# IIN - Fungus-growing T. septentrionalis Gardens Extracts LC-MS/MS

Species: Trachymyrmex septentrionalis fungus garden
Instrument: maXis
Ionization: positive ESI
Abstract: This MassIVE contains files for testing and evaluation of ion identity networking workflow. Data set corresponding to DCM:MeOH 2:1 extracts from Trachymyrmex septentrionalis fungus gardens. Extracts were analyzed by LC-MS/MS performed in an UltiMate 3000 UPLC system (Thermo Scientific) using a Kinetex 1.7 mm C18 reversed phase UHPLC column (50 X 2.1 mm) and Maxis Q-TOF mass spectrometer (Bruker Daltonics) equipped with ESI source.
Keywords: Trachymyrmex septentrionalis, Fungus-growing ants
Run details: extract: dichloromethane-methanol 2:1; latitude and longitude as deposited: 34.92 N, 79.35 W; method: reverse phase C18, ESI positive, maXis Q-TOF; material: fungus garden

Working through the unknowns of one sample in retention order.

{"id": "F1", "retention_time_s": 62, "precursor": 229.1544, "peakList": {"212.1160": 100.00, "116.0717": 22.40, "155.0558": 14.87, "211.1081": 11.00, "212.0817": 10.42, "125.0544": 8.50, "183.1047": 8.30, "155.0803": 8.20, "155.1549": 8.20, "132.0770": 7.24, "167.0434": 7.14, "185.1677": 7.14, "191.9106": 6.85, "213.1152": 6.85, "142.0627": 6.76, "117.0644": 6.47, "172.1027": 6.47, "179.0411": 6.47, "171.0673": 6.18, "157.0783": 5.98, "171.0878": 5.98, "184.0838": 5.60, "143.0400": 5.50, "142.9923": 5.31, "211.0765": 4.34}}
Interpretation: Best ion formula, uncertain: C11H21N2O3+. The call may need more than this one scan.

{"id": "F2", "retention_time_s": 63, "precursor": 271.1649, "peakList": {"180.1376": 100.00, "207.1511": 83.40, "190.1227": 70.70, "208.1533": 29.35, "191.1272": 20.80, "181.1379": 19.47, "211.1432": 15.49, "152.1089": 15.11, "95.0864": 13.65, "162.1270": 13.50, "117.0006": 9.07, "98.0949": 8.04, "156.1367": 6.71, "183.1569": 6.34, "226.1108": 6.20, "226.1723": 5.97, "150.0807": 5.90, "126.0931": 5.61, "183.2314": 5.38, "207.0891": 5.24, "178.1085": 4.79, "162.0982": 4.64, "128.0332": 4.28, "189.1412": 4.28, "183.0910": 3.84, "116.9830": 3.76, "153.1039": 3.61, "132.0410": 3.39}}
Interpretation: Neutral losses: C2H4O2 to 211.1432. Fragments with one fitting formula: 95.0864 C7H11+.

{"id": "F3", "retention_time_s": 81, "precursor": 521.2413, "peakList": {"261.1203": [100.00, "C9H17N4O5+"], "262.1187": [40.75, "C13H16N3O3+"], "136.0701": 29.10, "233.1301": [14.94, "C13H17N2O2+"], "197.1258": [13.35, "C5H17N4O4+"], "321.1079": [13.35, "C15H17N2O6+"], "156.0963": 11.51, "297.1128": 11.11, "194.0805": [10.71, "C10H12NO3+"], "130.9776": 10.19, "323.1590": [10.19, "C16H23N2O5+"], "393.1212": 9.92, "404.1052": 9.79, "230.1420": 9.52, "164.0631": 9.26, "397.1978": [9.12, "C24H29O5+"], "154.0709": [8.86, "C4H12NO5+"], "374.9985": 8.86, "454.2763": 8.86, "388.8810": 8.60, "260.0442": 8.33, "245.1321": [8.20, "C19H17+"], "149.0313": 7.41, "335.1003": 7.41, "461.1458": 7.14, "411.1300": [6.88, "C20H19N4O6+"], "217.1308": 6.74, "258.7122": 5.82}}
Interpretation: Best ion formula, uncertain: C28H33N4O6+. This scan alone may not settle the call.
Ranked candidates for C14H16N2O3 [2M+H]+: cyclo(tyrosyl-prolyl), O=C1NC(Cc2ccc(O)cc2)C(=O)N2CCCC12 (30%); none of these (70%)

{"id": "F4", "retention_time_s": 135, "precursor": 241.1543, "peakList": {"182.1166": [100.00, "C10H16NO2+ (loss of C2H5NO)"], "199.1443": [24.29, "C10H19N2O2+ (loss of C2H2O)"], "112.0740": 15.99, "177.1385": [13.18, "C11H17N2+ (loss of CH2O2 + H2O)"], "123.0060": 12.57, "185.0135": 9.77, "207.0163": 9.03, "188.0779": 7.93, "176.0842": 5.00, "174.0751": 4.64}}
Interpretation: C12H21N2O3+; most likely C12H20N2O3 as [M+H]+. No structure assigned.

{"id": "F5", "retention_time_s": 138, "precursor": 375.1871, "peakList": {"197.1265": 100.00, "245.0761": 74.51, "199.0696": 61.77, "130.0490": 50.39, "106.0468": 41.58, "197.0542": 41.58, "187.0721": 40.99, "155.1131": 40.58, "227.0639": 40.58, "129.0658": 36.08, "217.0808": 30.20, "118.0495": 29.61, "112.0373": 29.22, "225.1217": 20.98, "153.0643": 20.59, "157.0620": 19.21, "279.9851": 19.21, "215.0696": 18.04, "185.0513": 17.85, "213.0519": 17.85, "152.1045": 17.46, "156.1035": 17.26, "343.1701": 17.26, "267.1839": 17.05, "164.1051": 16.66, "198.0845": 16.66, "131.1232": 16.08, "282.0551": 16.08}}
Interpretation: Fragments with one fitting formula: 118.0495 C4H8NO3+.

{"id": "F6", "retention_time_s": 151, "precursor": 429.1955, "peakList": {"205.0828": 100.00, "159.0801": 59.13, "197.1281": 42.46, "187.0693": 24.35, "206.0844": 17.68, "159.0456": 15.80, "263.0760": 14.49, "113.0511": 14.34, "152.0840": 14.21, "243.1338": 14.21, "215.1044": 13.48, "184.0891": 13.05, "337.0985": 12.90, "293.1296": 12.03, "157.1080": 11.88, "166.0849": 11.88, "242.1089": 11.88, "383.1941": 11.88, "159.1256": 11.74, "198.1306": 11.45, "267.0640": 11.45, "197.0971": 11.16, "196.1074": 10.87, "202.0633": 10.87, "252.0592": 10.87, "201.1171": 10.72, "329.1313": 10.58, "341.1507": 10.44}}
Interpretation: No confident match or formula.

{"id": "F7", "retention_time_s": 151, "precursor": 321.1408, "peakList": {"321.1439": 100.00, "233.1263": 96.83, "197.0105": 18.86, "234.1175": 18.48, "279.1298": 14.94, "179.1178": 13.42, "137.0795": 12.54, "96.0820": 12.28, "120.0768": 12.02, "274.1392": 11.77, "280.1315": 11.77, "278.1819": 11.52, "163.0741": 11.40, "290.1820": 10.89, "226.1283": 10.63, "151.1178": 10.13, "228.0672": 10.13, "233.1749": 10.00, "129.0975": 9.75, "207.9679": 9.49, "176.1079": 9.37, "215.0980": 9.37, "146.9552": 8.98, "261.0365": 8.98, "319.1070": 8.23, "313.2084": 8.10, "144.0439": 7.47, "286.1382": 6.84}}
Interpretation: Neutral losses: C2H2O to 279.1298. Fragments with one fitting formula: 96.0820 C6H10N+.

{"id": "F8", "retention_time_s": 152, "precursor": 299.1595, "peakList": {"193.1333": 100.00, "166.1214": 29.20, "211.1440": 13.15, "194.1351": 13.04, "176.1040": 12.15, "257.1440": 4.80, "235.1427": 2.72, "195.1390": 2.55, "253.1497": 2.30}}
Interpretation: Candidate ion formulas, none certain: C14H23N2O5+ 0.62. If right, neutral C14H22N2O5, [M+H]+. If C14H23N2O5+: main product ions: 211.1440 C11H19N2O2+, 193.1333 C11H17N2O+, 166.1214 C10H16NO+.
